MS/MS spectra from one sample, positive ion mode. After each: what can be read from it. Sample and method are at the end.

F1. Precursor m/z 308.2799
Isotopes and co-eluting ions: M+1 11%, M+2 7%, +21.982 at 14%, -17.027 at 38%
66.002:710
71.086:269 C5H11+
85.102:324 C6H13+
89.060:931
90.977:159
97.006:154
107.071:151 C4H11O3+
133.086:264
151.097:999 C6H15O4+
164.921:651
What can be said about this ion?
Ion C16H38NO4+, likely [M+NH4]+ of C16H34O4; structure open. Likely class: Organooxygen compounds. Estimated probability 0.83. RT = 7.5 min Energy setting: 27.5.
Structure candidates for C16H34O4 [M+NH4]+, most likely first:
- 2-[2-(2-decoxyethoxy)ethoxy]ethanol, CCCCCCCCCCOCCOCCOCCO 21%
- 2-[2-(2-decan-2-yloxyethoxy)ethoxy]ethanol, CCCCCCCCC(C)OCCOCCOCCO 16%
- 2-[2-[2-(3-methylnonoxy)ethoxy]ethoxy]ethanol, CCCCCCC(C)CCOCCOCCOCCO 3%
- 2-[2-(2-decan-3-yloxyethoxy)ethoxy]ethanol, CCCCCCCC(CC)OCCOCCOCCO 3%
- something else 57%

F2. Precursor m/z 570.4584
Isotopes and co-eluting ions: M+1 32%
65.893:160
65.895:301
89.060:999 C4H9O2+
97.006:91
97.009:49
107.071:59 C4H11O3+
133.086:991 C6H13O3+
149.118:154 C7H17O3+
177.112:219 C8H17O4+
371.229:124 C16H35O9+
Annotation?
Ion C29H64NO9+, likely [M+NH4]+ of C29H60O9; structure open. Likely class: Organooxygen compounds. Estimated probability 0.90. RT = 29.4 min Energy setting: 27.5.
Structure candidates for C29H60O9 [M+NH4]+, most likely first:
- CCCCCCCCCCCCCOCCOCCOCCOCCOCCOCCOCCOCCO 12%
- CCCCCCCCCCCC(C)OCCOCCOCCOCCOCCOCCOCCOCCO 10%
- CCCCCCCCCCOCCOCCOCCOCCOCCOCCOCCOCCOC(C)C 5%
- CC(C)CCCCCCCCCCOCCOCCOCCOCCOCCOCCOCCOCCO 3%
- something else 70%

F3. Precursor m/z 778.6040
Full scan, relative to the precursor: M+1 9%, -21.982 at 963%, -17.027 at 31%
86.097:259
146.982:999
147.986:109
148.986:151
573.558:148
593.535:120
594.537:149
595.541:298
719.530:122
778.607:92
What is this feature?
Losses from the precursor: C3H9N to 719.530. Small ions: 86.097 C5H12N+. No confident formula. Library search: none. RT = 10.5 min Energy setting: 27.5.

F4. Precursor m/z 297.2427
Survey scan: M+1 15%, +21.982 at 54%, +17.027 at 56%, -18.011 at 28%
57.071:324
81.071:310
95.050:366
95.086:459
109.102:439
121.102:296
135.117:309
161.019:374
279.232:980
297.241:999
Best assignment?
Losses from the precursor: H2O to 279.232. Ranked ion formulas (unconfirmed): C18H33O3+ (score 0.94, explains 58%). If C18H33O3+: fragments: 279.232 C18H31O2+, 135.117 C10H15+, 121.102 C9H13+, 109.102 C8H13+, 95.086 C7H11+, 95.050 C6H7O+, 81.071 C6H9+, 57.071 C4H9+. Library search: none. RT = 19.6 min Energy setting: 27.5.

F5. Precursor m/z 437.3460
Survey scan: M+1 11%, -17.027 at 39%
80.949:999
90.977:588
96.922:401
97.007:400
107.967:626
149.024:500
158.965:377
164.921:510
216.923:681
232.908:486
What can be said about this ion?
Composition C26H46NO4+; not identified further. The selected precursor is its M+1 isotope peak. RT = 21.1 min Energy setting: 27.5.

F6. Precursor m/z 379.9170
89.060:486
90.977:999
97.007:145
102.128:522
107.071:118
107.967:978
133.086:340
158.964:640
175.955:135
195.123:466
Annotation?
Probably not a sample metabolite as such: salt cluster ion, C4H4NO11Na6+. Estimated probability 0.87. The spectrum may be mixed. RT = 21.2 min Energy setting: 27.5.

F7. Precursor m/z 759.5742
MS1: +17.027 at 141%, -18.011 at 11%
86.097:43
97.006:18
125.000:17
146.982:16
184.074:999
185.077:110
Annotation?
Likely the lipid PC 34:2 (C42H80NO8P, [M+H]+). The selected precursor is its M+1 isotope peak. Estimated probability 0.81. RT = 11.3 min Energy setting: 27.5.

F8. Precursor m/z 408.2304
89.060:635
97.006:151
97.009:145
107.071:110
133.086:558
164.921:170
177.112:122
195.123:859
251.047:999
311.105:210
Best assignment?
Small ions: 133.086 C6H13O3+, 107.071 C4H11O3+, 89.060 C4H9O2+. Often a marker: 133.086 (polyethylene glycol unit), 89.060 (polyethylene glycol unit); isomers are possible. No confident formula. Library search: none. The spectrum may be mixed. RT = 6.9 min Energy setting: 27.5.

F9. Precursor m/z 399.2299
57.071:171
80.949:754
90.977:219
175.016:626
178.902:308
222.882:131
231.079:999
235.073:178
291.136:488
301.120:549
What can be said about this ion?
No confident formula. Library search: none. The spectrum may be mixed. RT = 27.0 min Energy setting: 27.5.

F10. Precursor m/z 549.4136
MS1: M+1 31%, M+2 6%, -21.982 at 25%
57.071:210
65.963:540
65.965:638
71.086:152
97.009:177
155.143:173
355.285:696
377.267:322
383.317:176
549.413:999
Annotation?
Composition C31H58NaO6+; not identified further. This ion alone may not settle the call. RT = 9.5 min Energy setting: 27.5.

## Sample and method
Organism or sample type: Homo sapiens
MS platform: Thermo Q Exactive Orbitrap
This injection: treatment: adipogenic differentiation cocktail; strain: TERT-hWA; extract: ACN phase; method: ACN phase; reversed phase C18; positive mode; time: day 12; material: Adipocyte spheroids
Project: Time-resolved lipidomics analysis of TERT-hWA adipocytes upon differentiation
